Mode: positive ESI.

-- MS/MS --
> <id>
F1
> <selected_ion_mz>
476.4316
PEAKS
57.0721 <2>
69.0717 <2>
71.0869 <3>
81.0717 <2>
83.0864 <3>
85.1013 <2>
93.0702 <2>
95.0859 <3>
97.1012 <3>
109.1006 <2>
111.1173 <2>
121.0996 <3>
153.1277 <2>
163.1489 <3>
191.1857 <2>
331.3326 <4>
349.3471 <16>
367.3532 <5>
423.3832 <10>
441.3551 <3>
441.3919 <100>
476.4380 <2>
Fragments: 441.3919 C27H53O4+, 423.3832 C27H51O3+, 349.3471 C24H45O+. Likely the lipid MG 24:0;O (C27H54O5, [M+NH4]+). RT 9.2 min.

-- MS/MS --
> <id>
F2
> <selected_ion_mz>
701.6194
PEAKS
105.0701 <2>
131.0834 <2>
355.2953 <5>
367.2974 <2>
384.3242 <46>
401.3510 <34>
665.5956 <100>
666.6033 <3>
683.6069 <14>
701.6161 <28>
Assigned ions: 683.6069 C44H79N2O3+, 665.5956 C44H77N2O2+, 401.3510 C26H45N2O+, 355.2953 C20H39N2O3+. [M+H]+ of C44H80N2O4; a weak lead is CCCCCCC(O)CCCCCCCCCCC(=O)NCc1cccc(CNC(=O)CCCCCCCCCCC(O)CCCCCC)c1 or something close to it. RT 9.2 min.
Chance of each structure for C44H80N2O4 [M+H]+: CCCCCCC(O)CCCCCCCCCCC(=O)NCc1cccc(CNC(=O)CCCCCCCCCCC(O)CCCCCC)c1 (0.55); CCCCCCC(O)CCCCCCCCCCC(=O)NCc1ccc(CNC(=O)CCCCCCCCCCC(O)CCCCCC)cc1 (0.05); something else (0.40)

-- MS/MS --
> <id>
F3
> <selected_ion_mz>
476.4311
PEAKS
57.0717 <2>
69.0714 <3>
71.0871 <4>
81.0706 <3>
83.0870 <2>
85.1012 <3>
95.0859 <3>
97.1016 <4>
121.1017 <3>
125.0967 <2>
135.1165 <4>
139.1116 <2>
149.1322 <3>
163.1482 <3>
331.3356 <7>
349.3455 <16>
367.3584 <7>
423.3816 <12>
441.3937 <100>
Likely the lipid MG 24:0;O (C27H54O5, [M+NH4]+). RT 9.2 min.

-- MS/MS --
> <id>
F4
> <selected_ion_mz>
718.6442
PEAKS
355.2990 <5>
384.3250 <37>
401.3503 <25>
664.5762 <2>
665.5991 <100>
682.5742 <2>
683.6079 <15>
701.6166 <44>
Peaks explained: 701.6166 C44H81N2O4+, 665.5991 C44H77N2O2+. Ion C44H84N3O4+, likely [M+NH4]+ of C44H80N2O4; structure open. RT 9.2 min.
Chance of each structure for C44H80N2O4 [M+NH4]+: CCCCCCC(O)CCCCCCCCCCC(=O)NCc1cccc(CNC(=O)CCCCCCCCCCC(O)CCCCCC)c1 (0.30); CCCCCCC(O)CCCCCCCCCCC(=O)NCc1ccc(CNC(=O)CCCCCCCCCCC(O)CCCCCC)cc1 (0.08); something else (0.62)

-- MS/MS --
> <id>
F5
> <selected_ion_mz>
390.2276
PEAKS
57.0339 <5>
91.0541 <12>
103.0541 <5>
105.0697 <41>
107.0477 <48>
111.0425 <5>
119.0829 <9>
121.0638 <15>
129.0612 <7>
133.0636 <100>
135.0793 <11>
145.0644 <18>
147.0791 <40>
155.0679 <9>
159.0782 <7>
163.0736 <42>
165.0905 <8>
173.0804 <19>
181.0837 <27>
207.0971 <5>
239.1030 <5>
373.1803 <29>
Best ion formula, uncertain: C22H32NO5+. The call may need more than this one scan. RT 9.2 min.

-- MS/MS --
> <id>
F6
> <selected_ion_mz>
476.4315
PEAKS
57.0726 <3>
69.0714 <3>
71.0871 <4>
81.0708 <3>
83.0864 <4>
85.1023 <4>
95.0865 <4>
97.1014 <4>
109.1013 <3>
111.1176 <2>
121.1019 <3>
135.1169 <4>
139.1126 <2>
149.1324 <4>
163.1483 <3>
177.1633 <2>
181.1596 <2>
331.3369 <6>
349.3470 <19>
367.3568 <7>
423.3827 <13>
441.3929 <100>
Fragments: 441.3929 C27H53O4+, 423.3827 C27H51O3+, 367.3568 C24H47O2+, 349.3470 C24H45O+, 331.3369 C24H43+, 83.0864 C6H11+. Likely the lipid MG 24:0;O (C27H54O5, [M+NH4]+). RT 9.2 min.

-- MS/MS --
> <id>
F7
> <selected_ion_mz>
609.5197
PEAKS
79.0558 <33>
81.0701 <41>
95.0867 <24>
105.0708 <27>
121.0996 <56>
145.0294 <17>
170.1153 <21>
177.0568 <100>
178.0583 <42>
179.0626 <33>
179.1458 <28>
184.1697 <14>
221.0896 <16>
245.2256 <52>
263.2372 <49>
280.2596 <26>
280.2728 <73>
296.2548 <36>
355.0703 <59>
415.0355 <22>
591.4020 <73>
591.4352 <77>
Small ions: 105.0708 C8H9+, 95.0867 C7H11+, 81.0701 C6H9+. RT 9.2 min.

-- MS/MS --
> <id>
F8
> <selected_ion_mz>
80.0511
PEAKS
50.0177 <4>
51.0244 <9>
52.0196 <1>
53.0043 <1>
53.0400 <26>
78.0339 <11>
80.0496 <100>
Ion formula C5H6N+; adduct and structure open. RT 9.2 min.

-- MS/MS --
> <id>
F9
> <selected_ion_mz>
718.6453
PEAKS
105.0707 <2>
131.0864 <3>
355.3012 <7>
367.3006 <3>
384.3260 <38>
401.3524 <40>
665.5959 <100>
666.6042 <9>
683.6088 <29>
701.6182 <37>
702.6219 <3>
Peaks explained: 701.6182 C44H81N2O4+, 683.6088 C44H79N2O3+, 665.5959 C44H77N2O2+, 401.3524 C26H45N2O+, 384.3260 C26H42NO+, 355.3012 C25H39O+. Ion C44H84N3O4+, likely [M+NH4]+ of C44H80N2O4; structure open. RT 9.2 min.
Chance of each structure for C44H80N2O4 [M+NH4]+: CCCCCCC(O)CCCCCCCCCCC(=O)NCc1cccc(CNC(=O)CCCCCCCCCCC(O)CCCCCC)c1 (0.30); CCCCCCC(O)CCCCCCCCCCC(=O)NCc1ccc(CNC(=O)CCCCCCCCCCC(O)CCCCCC)cc1 (0.08); something else (0.62)

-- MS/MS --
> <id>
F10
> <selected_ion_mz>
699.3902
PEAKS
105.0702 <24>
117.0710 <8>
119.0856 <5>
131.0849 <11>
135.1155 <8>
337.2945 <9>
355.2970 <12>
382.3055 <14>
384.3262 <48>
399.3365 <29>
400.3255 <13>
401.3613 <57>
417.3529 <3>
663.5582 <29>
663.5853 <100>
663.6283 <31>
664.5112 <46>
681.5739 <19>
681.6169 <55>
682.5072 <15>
Small ions: 131.0849 C10H11+, 119.0856 C9H11+, 117.0710 C9H9+, 105.0702 C8H9+. RT 9.2 min.

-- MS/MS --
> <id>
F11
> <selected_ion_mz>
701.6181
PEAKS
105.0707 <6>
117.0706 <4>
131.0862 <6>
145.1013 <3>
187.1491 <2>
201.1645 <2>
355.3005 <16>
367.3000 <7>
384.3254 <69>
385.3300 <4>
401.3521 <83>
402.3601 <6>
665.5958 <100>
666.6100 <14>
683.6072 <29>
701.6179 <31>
Fragment formulas: 665.5958 C44H77N2O2+, 401.3521 C26H45N2O+. [M+H]+ of C44H80N2O4; a weak lead is CCCCCCC(O)CCCCCCCCCCC(=O)NCc1cccc(CNC(=O)CCCCCCCCCCC(O)CCCCCC)c1 or something close to it. Class: Fatty Acyls. RT 9.2 min.
Chance of each structure for C44H80N2O4 [M+H]+: CCCCCCC(O)CCCCCCCCCCC(=O)NCc1cccc(CNC(=O)CCCCCCCCCCC(O)CCCCCC)c1 (0.55); CCCCCCC(O)CCCCCCCCCCC(=O)NCc1ccc(CNC(=O)CCCCCCCCCCC(O)CCCCCC)cc1 (0.05); something else (0.40)

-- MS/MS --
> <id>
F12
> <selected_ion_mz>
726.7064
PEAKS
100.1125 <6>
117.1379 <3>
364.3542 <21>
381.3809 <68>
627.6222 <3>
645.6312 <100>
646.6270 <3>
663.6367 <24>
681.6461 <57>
Mass differences fit C2H7N to 681.6461. Small ions: 100.1125 C6H14N+. RT 9.2 min.

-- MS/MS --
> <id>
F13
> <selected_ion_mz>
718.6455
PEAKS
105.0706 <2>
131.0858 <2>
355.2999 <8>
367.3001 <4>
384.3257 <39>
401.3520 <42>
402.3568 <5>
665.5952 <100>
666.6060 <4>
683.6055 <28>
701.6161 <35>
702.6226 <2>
Peaks explained: 701.6161 C44H81N2O4+, 665.5952 C44H77N2O2+, 401.3520 C26H45N2O+, 384.3257 C26H42NO+. Ion C44H84N3O4+, likely [M+NH4]+ of C44H80N2O4; structure open. RT 9.2 min.
Chance of each structure for C44H80N2O4 [M+NH4]+: CCCCCCC(O)CCCCCCCCCCC(=O)NCc1cccc(CNC(=O)CCCCCCCCCCC(O)CCCCCC)c1 (0.30); CCCCCCC(O)CCCCCCCCCCC(=O)NCc1ccc(CNC(=O)CCCCCCCCCCC(O)CCCCCC)cc1 (0.08); something else (0.62)

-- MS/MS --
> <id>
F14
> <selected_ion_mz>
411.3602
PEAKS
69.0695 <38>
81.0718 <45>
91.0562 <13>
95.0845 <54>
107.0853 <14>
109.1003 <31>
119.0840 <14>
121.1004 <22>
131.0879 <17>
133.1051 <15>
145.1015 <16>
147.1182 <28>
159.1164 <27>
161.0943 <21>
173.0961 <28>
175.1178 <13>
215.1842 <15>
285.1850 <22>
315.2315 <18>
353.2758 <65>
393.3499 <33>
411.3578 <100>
Ion formula C29H47O+; adduct and structure open. A better scan would help confirm this. RT 9.3 min.

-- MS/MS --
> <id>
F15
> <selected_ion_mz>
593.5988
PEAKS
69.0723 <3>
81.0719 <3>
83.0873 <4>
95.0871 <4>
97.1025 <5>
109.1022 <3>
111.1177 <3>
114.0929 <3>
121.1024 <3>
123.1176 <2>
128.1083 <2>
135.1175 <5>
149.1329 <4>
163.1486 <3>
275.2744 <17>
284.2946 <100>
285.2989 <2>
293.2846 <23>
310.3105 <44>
Fragments: 310.3105 C20H40NO+, 293.2846 C20H37O+, 284.2946 C18H38NO+, 275.2744 C20H35+. Best ion formula, uncertain: C38H77N2O2+. RT 9.3 min.

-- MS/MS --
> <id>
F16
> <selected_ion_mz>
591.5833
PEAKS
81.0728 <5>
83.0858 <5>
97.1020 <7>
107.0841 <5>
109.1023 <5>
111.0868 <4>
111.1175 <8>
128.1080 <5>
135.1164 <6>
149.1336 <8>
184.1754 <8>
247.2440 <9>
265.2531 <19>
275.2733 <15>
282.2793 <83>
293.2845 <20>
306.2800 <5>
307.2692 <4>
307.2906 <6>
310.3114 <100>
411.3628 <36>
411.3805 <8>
Peaks explained: 310.3114 C20H40NO+, 293.2845 C20H37O+, 282.2793 C18H36NO+. Best ion formula, uncertain: C38H75N2O2+. RT 9.3 min.

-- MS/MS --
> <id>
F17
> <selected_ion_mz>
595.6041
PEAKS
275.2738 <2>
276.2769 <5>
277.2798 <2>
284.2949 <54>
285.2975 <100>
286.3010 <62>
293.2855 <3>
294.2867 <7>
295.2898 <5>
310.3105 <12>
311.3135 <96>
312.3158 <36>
Best ion formula, uncertain: C38H77N2O2+. What was isolated is the M+2 isotope of that ion. RT 9.3 min.

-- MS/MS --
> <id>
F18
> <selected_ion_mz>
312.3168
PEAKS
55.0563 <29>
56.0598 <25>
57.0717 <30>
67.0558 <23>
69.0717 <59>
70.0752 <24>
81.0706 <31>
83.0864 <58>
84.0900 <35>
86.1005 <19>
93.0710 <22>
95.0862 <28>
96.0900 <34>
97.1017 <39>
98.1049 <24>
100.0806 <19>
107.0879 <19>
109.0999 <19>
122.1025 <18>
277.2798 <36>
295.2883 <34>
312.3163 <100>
Mass differences fit H2O + NH3 to 277.2798. Small ions: 97.1017 C7H13+, 95.0862 C7H11+, 93.0710 C7H9+, 83.0864 C6H11+, 81.0706 C6H9+. RT 9.3 min.

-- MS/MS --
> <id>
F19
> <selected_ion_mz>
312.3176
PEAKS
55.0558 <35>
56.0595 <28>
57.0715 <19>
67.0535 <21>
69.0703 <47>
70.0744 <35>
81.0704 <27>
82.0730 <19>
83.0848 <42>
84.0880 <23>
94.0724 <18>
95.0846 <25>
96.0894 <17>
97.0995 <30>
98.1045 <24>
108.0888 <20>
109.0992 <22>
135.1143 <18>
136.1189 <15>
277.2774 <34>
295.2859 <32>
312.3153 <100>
Small ions: 83.0848 C6H11+, 81.0704 C6H9+, 69.0703 C5H9+. RT 9.3 min.

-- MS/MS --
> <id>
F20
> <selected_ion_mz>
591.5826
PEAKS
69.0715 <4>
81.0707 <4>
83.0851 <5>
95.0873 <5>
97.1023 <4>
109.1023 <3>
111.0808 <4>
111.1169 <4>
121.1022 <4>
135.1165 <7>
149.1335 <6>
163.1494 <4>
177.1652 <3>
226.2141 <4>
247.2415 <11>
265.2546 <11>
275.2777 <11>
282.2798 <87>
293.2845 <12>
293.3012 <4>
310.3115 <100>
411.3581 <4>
Fragments: 310.3115 C20H40NO+, 293.2845 C20H37O+, 282.2798 C18H36NO+. Best ion formula, uncertain: C38H75N2O2+. RT 9.3 min.

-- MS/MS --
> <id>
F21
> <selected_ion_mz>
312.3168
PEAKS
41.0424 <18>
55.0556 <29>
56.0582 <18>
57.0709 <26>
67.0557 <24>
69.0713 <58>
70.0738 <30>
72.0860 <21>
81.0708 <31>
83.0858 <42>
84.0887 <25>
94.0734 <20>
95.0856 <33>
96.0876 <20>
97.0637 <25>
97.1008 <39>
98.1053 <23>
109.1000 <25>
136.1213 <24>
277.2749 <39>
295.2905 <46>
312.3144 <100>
Mass differences fit NH3 to 295.2905. Small ions: 97.1008 C7H13+, 95.0856 C7H11+, 83.0858 C6H11+, 81.0708 C6H9+, 57.0709 C4H9+. RT 9.4 min.

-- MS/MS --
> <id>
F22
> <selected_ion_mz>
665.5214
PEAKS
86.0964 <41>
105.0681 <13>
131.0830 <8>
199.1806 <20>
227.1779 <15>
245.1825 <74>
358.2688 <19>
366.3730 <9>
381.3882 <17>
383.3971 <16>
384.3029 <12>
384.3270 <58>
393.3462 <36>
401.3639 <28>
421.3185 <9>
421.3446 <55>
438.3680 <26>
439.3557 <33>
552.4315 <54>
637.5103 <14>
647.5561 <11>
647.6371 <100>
Main product ions: 439.3557 C25H47N2O4+, 438.3680 C25H48N3O3+, 421.3446 C25H45N2O3+, 384.3270 C26H42NO+, 199.1806 C11H23N2O+, 86.0964 C5H12N+. Ion C37H69N4O6+, likely [M+H]+ of C37H68N4O6; structure open. RT 9.4 min.

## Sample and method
Source given for the study: unidentified soil organisms
MS platform: TripleTOF 5600
Method: positive mode, TripleTOF 5600
Material: soil
Dataset: Nitrogen deposition soil samples
Tags: untargeted soil metabolomics
